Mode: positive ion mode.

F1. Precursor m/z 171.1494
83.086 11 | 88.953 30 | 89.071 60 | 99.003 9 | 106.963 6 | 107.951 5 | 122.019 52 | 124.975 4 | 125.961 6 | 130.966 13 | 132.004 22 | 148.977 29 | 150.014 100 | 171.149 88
Best ion formula, uncertain: C9H19N2O+. The call may need more than this one scan. Much of the strong signal is not assigned to this ion. tR 230 s.

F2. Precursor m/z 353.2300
81.070 2 C6H9+ | 95.086 4 C7H11+ | 101.088 2 | 109.102 3 C8H13+ | 124.088 5 | 137.060 3 C8H9O2+ | 145.102 2 C11H13+ | 147.044 26 C9H7O2+ | 147.118 3 | 148.089 5 C10H12O+• | 159.119 3 | 173.960 2 | 175.030 4 | 177.056 3 C10H9O3+ | 196.226 2 | 230.140 22 | 231.147 3 | 308.905 13 | 353.230 100 C20H33O5+ (precursor)
Best ion formula, uncertain: C20H33O5+. This scan alone may not settle the call. tR 230 s.

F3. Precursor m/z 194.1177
93.070 3 C7H9+ | 105.070 3 C8H9+ (loss of C3H7NO2) | 107.049 4 C7H7O+ (loss of C4H9NO) | 113.964 12 | 131.974 6 | 133.065 3 C9H9O+ (loss of C2H7NO) | 135.044 50 C8H7O2+ (loss of C3H9N) | 135.117 2 C10H15+ (loss of CHNO2) | 136.048 4 | 150.055 7 C8H8NO2+ (loss of C3H8) | 161.060 4 | 177.054 3 | 178.050 9 | 194.118 100 C11H16NO2+ (precursor)
C11H16NO2+; most likely C11H15NO2 as [M+H]+. No structure assigned. tR 238 s.

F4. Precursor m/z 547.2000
119.049 12 C8H7O+ | 147.044 100 C9H7O2+ | 148.047 11 | 291.106 5 C12H19O8+ | 323.134 6 | 336.098 7 | 351.122 11 C21H19O5+ | 352.133 5 | 383.150 20 C22H23O6+ | 384.159 4
Best ion formula, uncertain: C31H31O9+. This scan alone may not settle the call. tR 240 s.

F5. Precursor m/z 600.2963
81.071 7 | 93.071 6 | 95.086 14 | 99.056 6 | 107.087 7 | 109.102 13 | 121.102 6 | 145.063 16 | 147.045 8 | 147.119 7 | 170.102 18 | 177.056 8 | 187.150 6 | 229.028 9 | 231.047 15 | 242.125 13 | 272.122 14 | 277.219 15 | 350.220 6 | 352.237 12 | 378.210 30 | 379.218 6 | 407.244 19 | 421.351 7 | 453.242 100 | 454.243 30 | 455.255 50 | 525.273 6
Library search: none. Formula: undetermined. Small ions: 121.102 C9H13+, 109.102 C8H13+, 107.087 C8H11+, 99.056 C4H7N2O+, 95.086 C7H11+, 93.071 C7H9+, 81.071 C6H9+. tR 238 s.

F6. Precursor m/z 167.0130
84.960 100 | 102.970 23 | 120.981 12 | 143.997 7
Likely inorganic or metal-containing ion. tR 231 s.

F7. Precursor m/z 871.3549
145.030 2 | 146.062 2 | 147.045 8 | 162.056 4 | 165.057 2 C12H7N+• | 167.071 3 C9H11O3+ | 177.055 19 C10H9O3+ | 178.060 3 | 181.051 5 | 184.198 2 | 202.167 2 | 207.067 4 | 209.086 2 | 213.129 3 C15H17O+ | 238.127 2 | 532.585 2 | 596.478 2 | 636.710 2 | 822.776 2 | 871.352 100 C47H52N4NaO11+ (precursor)
Best ion formula, uncertain: C47H52N4NaO11+. Another ion of the same compound would help confirm this. tR 227 s.

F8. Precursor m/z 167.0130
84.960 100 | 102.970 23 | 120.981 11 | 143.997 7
Likely inorganic or metal-containing ion. tR 242 s.

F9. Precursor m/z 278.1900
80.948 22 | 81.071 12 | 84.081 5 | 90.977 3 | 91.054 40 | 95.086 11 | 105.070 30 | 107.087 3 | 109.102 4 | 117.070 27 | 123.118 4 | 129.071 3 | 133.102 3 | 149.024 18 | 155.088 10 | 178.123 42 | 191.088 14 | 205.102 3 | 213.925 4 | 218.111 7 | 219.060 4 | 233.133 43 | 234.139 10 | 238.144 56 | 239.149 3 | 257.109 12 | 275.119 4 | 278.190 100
Ion formula C20H24N+; adduct and structure open. tR 241 s.

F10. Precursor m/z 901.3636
109.030 3 C6H5O2+ | 127.040 2 C6H7O3+ | 145.030 1 | 146.062 1 | 147.045 1 C9H7O2+ | 162.057 2 | 177.057 2 C13H7N+• | 207.068 1 | 285.122 1 | 287.140 1 | 567.215 1 | 595.208 4 | 596.222 2 | 611.236 7 | 612.251 2 | 623.209 1 | 637.215 4 | 638.230 2 | 725.323 1 | 885.339 1 C48H52N3NaO12+• | 901.363 100 C48H54N4NaO12+ (precursor)
C48H54N4NaO12+; most likely C48H54N4O12 as [M+Na]+. No structure assigned. Another ion of the same compound would help confirm this. tR 228 s.

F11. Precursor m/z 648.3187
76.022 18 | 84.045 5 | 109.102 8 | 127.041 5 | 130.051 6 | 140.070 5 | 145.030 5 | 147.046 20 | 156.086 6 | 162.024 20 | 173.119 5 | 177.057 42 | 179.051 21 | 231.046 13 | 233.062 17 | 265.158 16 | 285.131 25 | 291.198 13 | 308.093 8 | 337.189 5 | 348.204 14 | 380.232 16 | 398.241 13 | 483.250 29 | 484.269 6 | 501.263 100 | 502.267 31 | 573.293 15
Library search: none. Formula: undetermined. Small ions: 130.051 C5H8NO3+, 109.102 C8H13+. tR 233 s.

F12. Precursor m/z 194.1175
105.070 3 C8H9+ (loss of C3H7NO2) | 107.049 5 C7H7O+ (loss of C4H9NO) | 113.964 13 | 131.974 6 | 133.065 3 C9H9O+ (loss of C2H7NO) | 135.044 57 C8H7O2+ (loss of C3H9N) | 136.048 6 | 145.028 3 | 150.055 8 C8H8NO2+ (loss of C3H8) | 161.060 5 | 177.055 5 | 178.050 11 | 194.117 100 C11H16NO2+ (precursor)
C11H16NO2+; most likely C11H15NO2 as [M+H]+. No structure assigned. tR 232 s.

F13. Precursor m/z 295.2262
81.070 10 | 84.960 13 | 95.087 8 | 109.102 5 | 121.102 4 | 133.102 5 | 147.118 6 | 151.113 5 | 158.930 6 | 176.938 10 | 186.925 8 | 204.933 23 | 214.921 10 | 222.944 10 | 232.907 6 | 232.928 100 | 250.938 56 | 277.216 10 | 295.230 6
Best ion formula, uncertain: C18H31O3+. Much of the strong signal is not assigned to this ion. tR 239 s.

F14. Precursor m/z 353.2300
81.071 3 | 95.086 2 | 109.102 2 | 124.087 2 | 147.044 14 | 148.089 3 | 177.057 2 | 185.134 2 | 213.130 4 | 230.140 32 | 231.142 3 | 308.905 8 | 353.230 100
Best ion formula, uncertain: C18H34NaO5+. The call may need more than this one scan. tR 238 s.

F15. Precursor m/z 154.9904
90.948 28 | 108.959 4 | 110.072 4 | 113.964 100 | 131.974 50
Likely inorganic or metal-containing ion. tR 238 s.

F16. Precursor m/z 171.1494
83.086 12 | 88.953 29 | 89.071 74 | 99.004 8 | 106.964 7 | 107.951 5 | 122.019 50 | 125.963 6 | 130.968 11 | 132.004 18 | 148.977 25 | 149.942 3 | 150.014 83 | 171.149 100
Best ion formula, uncertain: C9H19N2O+. The call may need more than this one scan. Much of the strong signal is not assigned to this ion. tR 242 s.

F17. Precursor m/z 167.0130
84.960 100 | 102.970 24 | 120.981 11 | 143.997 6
Likely inorganic or metal-containing ion. tR 236 s.

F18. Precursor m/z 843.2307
85.029 3 C4H5O2+ | 109.029 4 C6H5O2+ | 145.029 25 C9H5O2+ | 146.061 6 | 147.046 14 | 162.057 3 | 175.041 4 | 177.054 67 C10H9O3+ | 178.060 3 | 199.039 11 C12H7O3+ | 205.050 4 C11H9O4+ | 207.068 5 | 328.967 3 | 343.079 41 | 344.086 5 | 524.736 3 | 555.145 21 C26H28NaO12+ | 556.159 6 | 579.150 4 | 597.157 23 | 598.167 5 | 843.231 100 C38H44NaO20+ (precursor)
[M+Na]+ of C38H44O20; a weak lead is COc1cc(C=CC(=O)OCC2OC(COC(C)=O)(OC3OC(COC(C)=O)C(O)C(O)C3OC(C)=O)C(OC(=O)C=Cc3ccc(O)c(OC)c3)C2O)ccc1O or something close to it. Class: Carboxylic acids and derivatives. tR 232 s.

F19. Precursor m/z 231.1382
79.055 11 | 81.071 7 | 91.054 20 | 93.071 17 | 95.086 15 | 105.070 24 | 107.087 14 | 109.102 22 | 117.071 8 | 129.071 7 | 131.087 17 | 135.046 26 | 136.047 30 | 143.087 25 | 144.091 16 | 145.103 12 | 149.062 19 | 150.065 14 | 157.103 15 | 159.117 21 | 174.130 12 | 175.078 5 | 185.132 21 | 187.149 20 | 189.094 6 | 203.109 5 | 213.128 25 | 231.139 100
Ion formula C15H19O2+; adduct and structure open. tR 242 s.

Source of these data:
Organism or sample type: Zea mays with Bacillus subtilis
Acquired on: Q-Exactive
Preparation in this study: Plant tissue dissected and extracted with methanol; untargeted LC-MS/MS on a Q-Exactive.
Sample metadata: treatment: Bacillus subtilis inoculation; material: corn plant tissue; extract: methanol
Data set: Corn-Bacillus Interaction V
